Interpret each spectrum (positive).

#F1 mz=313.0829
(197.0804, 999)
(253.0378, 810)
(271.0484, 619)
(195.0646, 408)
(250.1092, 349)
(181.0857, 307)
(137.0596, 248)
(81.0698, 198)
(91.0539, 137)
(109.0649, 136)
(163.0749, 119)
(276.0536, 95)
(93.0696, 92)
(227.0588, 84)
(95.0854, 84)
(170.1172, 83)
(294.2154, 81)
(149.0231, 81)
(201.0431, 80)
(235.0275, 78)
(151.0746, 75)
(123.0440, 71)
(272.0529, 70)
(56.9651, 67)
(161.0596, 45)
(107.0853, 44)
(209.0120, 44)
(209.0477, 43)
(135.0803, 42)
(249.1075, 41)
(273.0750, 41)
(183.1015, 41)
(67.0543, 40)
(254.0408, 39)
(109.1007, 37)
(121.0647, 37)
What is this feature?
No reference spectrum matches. No confident formula. Small ions: 137.0596 C8H9O2+, 123.0440 C7H7O2+, 109.0649 C7H9O+, 95.0854 C7H11+, 93.0696 C7H9+, 91.0539 C7H7+, 81.0698 C6H9+. Eluted at 2.8 min.

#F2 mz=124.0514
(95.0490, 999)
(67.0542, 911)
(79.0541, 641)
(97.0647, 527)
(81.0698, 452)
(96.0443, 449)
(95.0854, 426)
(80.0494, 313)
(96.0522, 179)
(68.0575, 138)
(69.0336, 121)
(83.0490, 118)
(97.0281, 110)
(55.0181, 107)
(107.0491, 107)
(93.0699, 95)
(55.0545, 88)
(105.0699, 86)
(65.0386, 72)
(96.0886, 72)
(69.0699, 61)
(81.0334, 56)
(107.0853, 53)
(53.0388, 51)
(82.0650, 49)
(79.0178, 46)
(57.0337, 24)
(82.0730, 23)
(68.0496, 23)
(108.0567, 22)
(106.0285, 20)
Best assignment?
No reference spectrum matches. No confident formula. Small ions: 107.0491 C7H7O+, 97.0281 C5H5O2+, 96.0443 C5H6NO+, 95.0490 C6H7O+, 83.0490 C5H7O+, 81.0334 C5H5O+, 80.0494 C5H6N+, 79.0541 C6H7+, 69.0699 C5H9+, 69.0336 C4H5O+, 67.0542 C5H7+, 65.0386 C5H5+, 55.0545 C4H7+, 55.0181 C3H3O+, 53.0388 C4H5+. Eluted at 2.7 min.

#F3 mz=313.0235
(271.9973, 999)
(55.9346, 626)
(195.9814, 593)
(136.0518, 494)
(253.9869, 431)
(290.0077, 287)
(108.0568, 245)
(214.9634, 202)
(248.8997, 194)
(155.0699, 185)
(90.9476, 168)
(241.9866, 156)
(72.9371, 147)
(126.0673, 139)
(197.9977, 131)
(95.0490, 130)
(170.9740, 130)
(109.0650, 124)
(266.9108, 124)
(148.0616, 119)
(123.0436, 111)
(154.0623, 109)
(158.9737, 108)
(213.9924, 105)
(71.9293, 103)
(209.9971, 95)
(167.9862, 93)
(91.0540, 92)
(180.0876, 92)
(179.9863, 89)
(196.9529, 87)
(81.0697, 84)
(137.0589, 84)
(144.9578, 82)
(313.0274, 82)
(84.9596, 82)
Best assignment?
Reads as iron adduct ion (FeC11H15NO6+). Eluted at 0.8 min.

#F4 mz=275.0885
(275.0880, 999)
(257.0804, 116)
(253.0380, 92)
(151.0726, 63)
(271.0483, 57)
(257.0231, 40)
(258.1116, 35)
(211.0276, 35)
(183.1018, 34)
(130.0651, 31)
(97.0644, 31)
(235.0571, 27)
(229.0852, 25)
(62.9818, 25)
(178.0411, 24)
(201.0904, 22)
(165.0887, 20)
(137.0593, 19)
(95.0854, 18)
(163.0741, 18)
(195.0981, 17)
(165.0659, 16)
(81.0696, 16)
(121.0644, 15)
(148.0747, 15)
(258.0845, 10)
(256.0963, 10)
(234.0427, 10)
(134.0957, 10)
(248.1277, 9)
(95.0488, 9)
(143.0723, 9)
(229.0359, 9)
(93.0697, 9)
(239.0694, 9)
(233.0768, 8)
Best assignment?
The ion is C13H16NaO5+. A better scan would help confirm this. Eluted at 3.0 min.

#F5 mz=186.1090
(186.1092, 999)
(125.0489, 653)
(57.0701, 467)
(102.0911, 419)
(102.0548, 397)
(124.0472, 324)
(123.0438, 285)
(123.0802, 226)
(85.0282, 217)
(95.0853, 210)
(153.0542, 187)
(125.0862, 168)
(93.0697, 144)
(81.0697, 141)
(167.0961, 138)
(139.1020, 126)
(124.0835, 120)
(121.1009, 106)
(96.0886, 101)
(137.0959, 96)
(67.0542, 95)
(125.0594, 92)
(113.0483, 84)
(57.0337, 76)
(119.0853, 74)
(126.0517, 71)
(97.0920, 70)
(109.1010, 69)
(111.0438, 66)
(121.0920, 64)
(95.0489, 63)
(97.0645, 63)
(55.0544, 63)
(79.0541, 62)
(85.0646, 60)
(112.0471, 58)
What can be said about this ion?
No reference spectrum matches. No confident formula. Small ions: 109.1010 C8H13+, 102.0911 C5H12NO+, 57.0701 C4H9+. Eluted at 2.9 min.

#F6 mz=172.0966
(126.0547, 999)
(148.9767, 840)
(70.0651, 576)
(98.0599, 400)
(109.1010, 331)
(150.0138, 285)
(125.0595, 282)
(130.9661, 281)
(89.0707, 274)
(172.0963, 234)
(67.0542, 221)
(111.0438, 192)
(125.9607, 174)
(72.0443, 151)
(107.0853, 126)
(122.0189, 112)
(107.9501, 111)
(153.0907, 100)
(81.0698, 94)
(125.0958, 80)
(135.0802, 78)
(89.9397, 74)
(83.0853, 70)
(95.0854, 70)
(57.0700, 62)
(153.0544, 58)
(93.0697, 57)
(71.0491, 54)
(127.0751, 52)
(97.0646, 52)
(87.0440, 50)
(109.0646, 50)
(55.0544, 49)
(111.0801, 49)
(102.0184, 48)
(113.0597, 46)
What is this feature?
Likely formula C8H13NO3 ([M+H]+, ion C8H14NO3+). Eluted at 2.4 min.
Assigned peaks: 172.0963 = C8H14NO3+ precursor; 127.0751 = C7H11O2+ (CH3NO lost); 126.0547 = C6H8NO2+ (C2H6O lost); 125.0595 = C7H9O2+ (CH5NO lost); 113.0597 = C6H9O2+ (C2H5NO lost); 111.0801 = C7H11O+ (CH3NO2 lost); 111.0438 = C6H7O2+ (C2H7NO lost); 109.0646 = C7H9O+ (CH5NO2 lost); 102.0184 = C3H4NO3+ (C5H10 lost); 98.0599 = C5H8NO+ (C3H6O2 lost); 97.0646 = C6H9O+ (C2H5NO2 lost); 95.0854 = C7H11+ (CH3NO3 lost); 93.0697 = C7H9+ (CH5NO3 lost); 87.0440 = C4H7O2+ (C4H7NO lost); 83.0853 = C6H11+ (C2H3NO3 lost); 81.0698 = C6H9+ (C2H5NO3 lost); 72.0443 = C3H6NO+ (C5H8O2 lost); 71.0491 = C4H7O+ (C4H7NO2 lost); 70.0651 = C4H8N+ (C4H6O3 lost); 67.0542 = C5H7+ (C3H7NO3 lost); 57.0700 = C4H9+ (C4H5NO3 lost); 55.0544 = C4H7+ (C4H7NO3 lost)

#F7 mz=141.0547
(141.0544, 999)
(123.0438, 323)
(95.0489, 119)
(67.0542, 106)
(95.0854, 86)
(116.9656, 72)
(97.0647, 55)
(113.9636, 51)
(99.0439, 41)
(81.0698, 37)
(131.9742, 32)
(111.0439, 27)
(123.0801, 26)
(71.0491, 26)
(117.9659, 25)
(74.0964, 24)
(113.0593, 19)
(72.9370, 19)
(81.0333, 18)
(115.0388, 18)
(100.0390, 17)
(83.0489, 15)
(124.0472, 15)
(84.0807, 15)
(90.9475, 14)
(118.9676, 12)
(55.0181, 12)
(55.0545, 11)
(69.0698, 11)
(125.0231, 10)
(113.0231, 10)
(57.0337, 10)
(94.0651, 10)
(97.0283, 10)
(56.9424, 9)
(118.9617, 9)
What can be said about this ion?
Likely formula C7H8O3 ([M+H]+, ion C7H9O3+). Eluted at 2.5 min.
Assigned peaks: 141.0544 = C7H9O3+ precursor; 123.0438 = C7H7O2+ (H2O lost); 115.0388 = C5H7O3+ (C2H2 lost); 113.0593 = C6H9O2+ (CO lost); 111.0439 = C6H7O2+ (CH2O lost); 99.0439 = C5H7O2+ (C2H2O lost); 97.0647 = C6H9O+ (CO2 lost); 95.0489 = C6H7O+ (CH2O2 lost); 83.0489 = C5H7O+ (C2H2O2 lost); 81.0333 = C5H5O+ (C2H4O2 lost); 71.0491 = C4H7O+ (C3H2O2 lost); 67.0542 = C5H7+ (C2H2O3 lost)

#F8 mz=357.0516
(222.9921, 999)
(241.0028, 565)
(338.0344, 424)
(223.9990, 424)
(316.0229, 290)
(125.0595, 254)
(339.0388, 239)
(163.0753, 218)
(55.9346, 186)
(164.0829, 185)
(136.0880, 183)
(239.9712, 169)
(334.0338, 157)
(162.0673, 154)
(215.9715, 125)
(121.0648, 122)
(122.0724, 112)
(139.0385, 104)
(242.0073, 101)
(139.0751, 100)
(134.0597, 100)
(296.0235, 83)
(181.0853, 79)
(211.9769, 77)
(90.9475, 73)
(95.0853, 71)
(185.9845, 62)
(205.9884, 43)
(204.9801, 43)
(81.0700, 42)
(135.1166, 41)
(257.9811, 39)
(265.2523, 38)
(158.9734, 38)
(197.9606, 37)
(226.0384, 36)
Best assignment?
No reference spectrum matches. No confident formula. Small ions: 139.0385 C7H7O3+, 125.0595 C7H9O2+, 121.0648 C8H9O+, 95.0853 C7H11+. Eluted at 1.3 min.

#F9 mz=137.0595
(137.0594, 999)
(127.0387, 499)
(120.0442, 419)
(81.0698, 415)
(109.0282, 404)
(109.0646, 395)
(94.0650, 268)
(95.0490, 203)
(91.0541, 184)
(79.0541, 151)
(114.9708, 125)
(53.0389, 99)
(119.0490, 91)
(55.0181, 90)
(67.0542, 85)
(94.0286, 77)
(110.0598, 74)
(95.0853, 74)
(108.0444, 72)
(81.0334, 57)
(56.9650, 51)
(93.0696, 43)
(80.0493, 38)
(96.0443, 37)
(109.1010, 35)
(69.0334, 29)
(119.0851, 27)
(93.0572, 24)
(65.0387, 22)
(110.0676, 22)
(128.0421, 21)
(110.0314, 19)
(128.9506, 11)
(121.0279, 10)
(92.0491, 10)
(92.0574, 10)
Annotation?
The ion is C8H9O2+. Eluted at 0.7 min.
Assigned peaks: 137.0594 = C8H9O2+ precursor; 119.0490 = C8H7O+ (H2O lost); 109.0646 = C7H9O+ (CO lost); 109.0282 = C6H5O2+ (C2H4 lost); 95.0490 = C6H7O+ (C2H2O lost); 93.0696 = C7H9+ (CO2 lost); 91.0541 = C7H7+ (CH2O2 lost); 81.0698 = C6H9+ (C2O2 lost); 81.0334 = C5H5O+ (C3H4O lost); 79.0541 = C6H7+ (C2H2O2 lost); 69.0334 = C4H5O+ (C4H4O lost); 67.0542 = C5H7+ (C3H2O2 lost); 65.0387 = C5H5+ (C3H4O2 lost); 55.0181 = C3H3O+ (C5H6O lost); 53.0389 = C4H5+ (C4H4O2 lost)

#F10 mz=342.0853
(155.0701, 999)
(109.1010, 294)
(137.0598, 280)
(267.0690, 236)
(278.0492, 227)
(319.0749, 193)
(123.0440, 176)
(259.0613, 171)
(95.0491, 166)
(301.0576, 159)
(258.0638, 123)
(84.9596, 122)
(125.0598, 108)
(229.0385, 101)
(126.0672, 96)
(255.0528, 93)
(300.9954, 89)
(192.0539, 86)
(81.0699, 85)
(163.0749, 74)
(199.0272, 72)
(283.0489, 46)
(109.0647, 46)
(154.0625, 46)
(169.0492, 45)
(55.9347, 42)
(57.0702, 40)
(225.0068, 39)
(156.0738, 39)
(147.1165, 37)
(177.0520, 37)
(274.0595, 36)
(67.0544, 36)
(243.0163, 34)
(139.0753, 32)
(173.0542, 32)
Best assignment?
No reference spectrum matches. No confident formula. Small ions: 155.0701 C8H11O3+, 137.0598 C8H9O2+, 125.0598 C7H9O2+, 123.0440 C7H7O2+, 109.1010 C8H13+, 95.0491 C6H7O+, 81.0699 C6H9+. Eluted at 0.8 min.

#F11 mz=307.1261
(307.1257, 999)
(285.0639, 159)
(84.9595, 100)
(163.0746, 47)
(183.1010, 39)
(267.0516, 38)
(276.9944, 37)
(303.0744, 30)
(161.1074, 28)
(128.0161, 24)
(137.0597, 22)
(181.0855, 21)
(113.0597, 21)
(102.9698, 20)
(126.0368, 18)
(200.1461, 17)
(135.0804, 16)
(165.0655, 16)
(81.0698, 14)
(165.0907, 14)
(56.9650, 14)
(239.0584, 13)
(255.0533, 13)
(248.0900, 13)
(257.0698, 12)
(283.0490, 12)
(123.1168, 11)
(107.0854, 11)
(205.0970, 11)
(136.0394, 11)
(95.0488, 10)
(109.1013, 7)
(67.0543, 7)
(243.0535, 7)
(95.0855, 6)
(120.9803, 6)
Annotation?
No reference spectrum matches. No confident formula. Small ions: 161.1074 C10H13N2+, 137.0597 C8H9O2+, 135.0804 C9H11O+, 123.1168 C9H15+, 113.0597 C6H9O2+, 107.0854 C8H11+, 95.0488 C6H7O+, 81.0698 C6H9+. Eluted at 3.0 min.

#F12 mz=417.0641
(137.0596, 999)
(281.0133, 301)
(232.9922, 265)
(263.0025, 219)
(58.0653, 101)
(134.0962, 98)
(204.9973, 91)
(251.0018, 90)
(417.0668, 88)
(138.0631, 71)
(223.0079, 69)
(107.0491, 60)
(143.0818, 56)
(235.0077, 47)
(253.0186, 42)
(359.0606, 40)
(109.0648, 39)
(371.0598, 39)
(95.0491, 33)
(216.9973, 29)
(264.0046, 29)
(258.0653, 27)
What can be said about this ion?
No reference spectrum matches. Tentative formulas, best first: C10H18N4O12P+ 0.08. Small ions: 143.0818 C6H11N2O2+, 137.0596 C8H9O2+, 134.0962 C9H12N+, 107.0491 C7H7O+, 58.0653 C3H8N+. Eluted at 0.8 min.

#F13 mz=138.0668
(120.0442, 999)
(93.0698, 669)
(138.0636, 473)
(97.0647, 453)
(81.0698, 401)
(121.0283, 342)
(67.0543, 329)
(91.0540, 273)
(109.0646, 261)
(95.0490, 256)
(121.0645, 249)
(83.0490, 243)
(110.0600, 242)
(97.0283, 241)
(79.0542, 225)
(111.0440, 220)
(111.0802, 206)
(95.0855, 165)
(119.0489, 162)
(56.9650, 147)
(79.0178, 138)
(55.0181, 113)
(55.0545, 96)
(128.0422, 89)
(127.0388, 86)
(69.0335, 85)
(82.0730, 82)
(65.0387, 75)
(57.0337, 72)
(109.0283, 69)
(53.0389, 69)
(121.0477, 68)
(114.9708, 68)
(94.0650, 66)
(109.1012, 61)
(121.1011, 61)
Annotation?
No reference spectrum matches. No confident formula. Small ions: 121.0645 C8H9O+, 111.0440 C6H7O2+, 110.0600 C6H8NO+, 109.0646 C7H9O+, 109.0283 C6H5O2+, 97.0647 C6H9O+, 97.0283 C5H5O2+, 95.0490 C6H7O+, 94.0650 C6H8N+, 93.0698 C7H9+, 91.0540 C7H7+, 83.0490 C5H7O+, 81.0698 C6H9+, 79.0542 C6H7+, 79.0178 C5H3O+, 69.0335 C4H5O+, 67.0543 C5H7+, 65.0387 C5H5+, 57.0337 C3H5O+, 55.0545 C4H7+, 55.0181 C3H3O+, 53.0389 C4H5+. Eluted at 2.6 min.

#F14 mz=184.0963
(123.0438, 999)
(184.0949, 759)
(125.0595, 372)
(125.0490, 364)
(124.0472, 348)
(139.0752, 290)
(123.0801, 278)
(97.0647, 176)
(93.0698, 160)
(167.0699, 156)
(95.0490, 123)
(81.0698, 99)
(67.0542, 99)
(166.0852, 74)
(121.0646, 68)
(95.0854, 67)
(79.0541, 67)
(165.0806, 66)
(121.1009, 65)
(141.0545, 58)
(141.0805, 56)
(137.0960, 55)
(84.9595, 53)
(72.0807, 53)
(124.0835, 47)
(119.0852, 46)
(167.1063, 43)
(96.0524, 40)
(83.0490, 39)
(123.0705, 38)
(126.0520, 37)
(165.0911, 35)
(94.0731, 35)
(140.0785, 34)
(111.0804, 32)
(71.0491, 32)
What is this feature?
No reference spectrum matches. No confident formula. Precursor loses NH3 to 167.0699, CH3NO to 139.0752. Small ions: 141.0545 C7H9O3+, 139.0752 C8H11O2+, 137.0960 C9H13O+, 125.0595 C7H9O2+, 123.0801 C8H11O+, 123.0438 C7H7O2+, 121.0646 C8H9O+, 97.0647 C6H9O+, 95.0854 C7H11+, 95.0490 C6H7O+, 93.0698 C7H9+, 81.0698 C6H9+, 79.0541 C6H7+, 72.0807 C4H10N+, 67.0542 C5H7+. Eluted at 2.5 min.

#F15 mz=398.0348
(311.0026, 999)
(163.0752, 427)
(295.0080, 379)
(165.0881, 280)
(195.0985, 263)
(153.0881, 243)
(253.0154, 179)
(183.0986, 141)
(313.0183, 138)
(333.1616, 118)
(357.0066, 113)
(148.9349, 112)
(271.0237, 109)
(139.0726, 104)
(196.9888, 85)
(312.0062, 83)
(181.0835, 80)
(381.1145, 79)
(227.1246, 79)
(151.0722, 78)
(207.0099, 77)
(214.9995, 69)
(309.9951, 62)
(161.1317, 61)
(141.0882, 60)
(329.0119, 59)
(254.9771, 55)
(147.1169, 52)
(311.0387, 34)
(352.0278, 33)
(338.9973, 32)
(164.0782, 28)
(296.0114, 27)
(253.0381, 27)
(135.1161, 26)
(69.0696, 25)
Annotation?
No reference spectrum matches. No confident formula. Small ions: 161.1317 C12H17+, 147.1169 C11H15+. Eluted at 2.4 min.

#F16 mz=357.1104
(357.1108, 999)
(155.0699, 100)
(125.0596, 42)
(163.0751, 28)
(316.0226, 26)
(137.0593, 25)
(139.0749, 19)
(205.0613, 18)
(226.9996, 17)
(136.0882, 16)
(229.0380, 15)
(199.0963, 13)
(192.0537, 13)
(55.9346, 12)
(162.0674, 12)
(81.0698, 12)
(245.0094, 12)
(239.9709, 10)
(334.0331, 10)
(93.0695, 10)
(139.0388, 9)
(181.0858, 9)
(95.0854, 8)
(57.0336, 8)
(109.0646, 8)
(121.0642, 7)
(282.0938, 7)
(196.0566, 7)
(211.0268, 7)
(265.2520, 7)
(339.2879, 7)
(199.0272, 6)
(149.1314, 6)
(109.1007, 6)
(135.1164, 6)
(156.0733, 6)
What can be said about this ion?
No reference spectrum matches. No confident formula. Small ions: 155.0699 C8H11O3+, 139.0388 C7H7O3+, 135.1164 C10H15+, 125.0596 C7H9O2+, 121.0642 C8H9O+, 109.1007 C8H13+, 109.0646 C7H9O+, 95.0854 C7H11+, 93.0695 C7H9+, 81.0698 C6H9+, 57.0336 C3H5O+. Eluted at 0.9 min.

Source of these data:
Source: Alternaria
Instrument: Q Exactive
Run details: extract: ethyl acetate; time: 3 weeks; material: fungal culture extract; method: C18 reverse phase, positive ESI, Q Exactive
Title: Chemical and Genetic Fungal Diversity
Repository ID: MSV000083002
